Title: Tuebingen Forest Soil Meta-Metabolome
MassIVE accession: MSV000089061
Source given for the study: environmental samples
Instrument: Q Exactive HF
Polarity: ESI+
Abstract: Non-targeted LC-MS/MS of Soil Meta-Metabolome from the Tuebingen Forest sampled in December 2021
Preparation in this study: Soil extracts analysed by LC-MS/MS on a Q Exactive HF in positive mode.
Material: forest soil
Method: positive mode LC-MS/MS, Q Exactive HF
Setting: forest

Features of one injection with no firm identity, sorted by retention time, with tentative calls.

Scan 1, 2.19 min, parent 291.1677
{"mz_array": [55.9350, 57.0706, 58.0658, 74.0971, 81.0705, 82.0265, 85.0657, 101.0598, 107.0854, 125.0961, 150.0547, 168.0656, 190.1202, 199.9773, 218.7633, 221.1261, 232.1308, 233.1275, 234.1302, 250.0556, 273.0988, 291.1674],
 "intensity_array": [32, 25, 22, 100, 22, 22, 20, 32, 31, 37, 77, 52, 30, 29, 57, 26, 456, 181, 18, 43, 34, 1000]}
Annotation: Low-mass fragments fit 168.0656 C8H10NO3+, 125.0961 C8H13O+, 101.0598 C5H9O2+, 74.0971 C4H12N+.

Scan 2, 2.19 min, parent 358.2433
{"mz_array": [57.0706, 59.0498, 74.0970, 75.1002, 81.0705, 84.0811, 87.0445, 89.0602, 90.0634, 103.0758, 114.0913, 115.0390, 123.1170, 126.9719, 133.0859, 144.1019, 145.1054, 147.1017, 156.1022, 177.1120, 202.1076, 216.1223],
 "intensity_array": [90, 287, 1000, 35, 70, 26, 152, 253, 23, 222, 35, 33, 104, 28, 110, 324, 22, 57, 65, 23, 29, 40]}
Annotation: Ion formula probably C15H36NO8+. Likely class: Organooxygen compounds.
Fragment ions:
  156.1022: C8H14NO2+
  147.1017: C7H15O3+
  133.0859: C6H13O3+
  123.1170: C9H15+
  103.0758: C5H11O2+
  89.0602: C4H9O2+
  87.0445: C4H7O2+
  81.0705: C6H9+
  59.0498: C3H7O+
  57.0706: C4H9+

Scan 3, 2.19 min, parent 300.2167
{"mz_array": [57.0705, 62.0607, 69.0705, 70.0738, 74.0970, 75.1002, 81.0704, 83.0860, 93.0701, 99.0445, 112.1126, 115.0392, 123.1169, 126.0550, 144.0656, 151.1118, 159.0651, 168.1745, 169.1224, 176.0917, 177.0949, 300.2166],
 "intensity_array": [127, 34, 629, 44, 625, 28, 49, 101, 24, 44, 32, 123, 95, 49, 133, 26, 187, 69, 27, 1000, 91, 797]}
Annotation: Ion formula probably C16H30NO4+.
Fragment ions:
  300.2166: C16H30NO4+ precursor
  176.0917: C7H14NO4+
  168.1745: C11H22N+
  159.0651: C7H11O4+
  144.0656: C6H10NO3+
  126.0550: C6H8NO2+
  123.1169: C9H15+
  115.0392: C5H7O3+
  99.0445: C5H7O2+
  83.0860: C6H11+
  81.0704: C6H9+
  74.0970: C4H12N+
  69.0705: C5H9+
  57.0705: C4H9+
